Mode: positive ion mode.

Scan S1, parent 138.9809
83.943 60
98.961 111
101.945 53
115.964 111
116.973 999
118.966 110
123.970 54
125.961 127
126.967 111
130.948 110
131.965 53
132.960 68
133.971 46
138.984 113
Reads as inorganic or metal-containing ion. tR 791 s.

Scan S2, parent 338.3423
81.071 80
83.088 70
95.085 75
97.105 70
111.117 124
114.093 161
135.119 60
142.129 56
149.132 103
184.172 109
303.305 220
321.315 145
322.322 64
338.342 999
Composition C22H44NO+; not identified further. tR 788 s.

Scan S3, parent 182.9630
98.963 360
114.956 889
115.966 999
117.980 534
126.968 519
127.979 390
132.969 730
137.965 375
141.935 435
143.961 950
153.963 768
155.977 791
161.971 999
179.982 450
Reads as inorganic or metal-containing ion. This scan alone may not settle the call. tR 789 s.

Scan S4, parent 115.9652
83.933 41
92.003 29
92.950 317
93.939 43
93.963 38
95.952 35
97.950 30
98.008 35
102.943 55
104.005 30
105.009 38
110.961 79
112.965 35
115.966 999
Reads as inorganic or metal-containing ion. tR 790 s.

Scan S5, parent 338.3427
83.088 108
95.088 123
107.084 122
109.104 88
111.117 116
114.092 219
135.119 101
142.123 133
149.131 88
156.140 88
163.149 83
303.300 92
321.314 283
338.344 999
No confident match or formula. tR 787 s.

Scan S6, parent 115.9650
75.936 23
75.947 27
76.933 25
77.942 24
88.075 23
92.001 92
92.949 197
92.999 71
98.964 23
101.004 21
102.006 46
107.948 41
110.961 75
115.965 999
Reads as inorganic or metal-containing ion. tR 791 s.

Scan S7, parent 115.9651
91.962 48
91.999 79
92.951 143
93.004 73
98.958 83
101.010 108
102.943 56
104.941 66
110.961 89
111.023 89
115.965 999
Reads as inorganic or metal-containing ion. This scan alone may not settle the call. tR 786 s.

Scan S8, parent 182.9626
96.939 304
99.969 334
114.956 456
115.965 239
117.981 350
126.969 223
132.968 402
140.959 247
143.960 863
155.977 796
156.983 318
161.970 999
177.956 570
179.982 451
Reads as inorganic or metal-containing ion. tR 790 s.

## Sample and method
Species: Mus musculus
Mass spectrometer: maXis 4G
Preparation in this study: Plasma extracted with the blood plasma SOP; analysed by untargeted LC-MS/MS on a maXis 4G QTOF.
Group: germ-free mouse
Dataset: Nobel twin study blood plasma
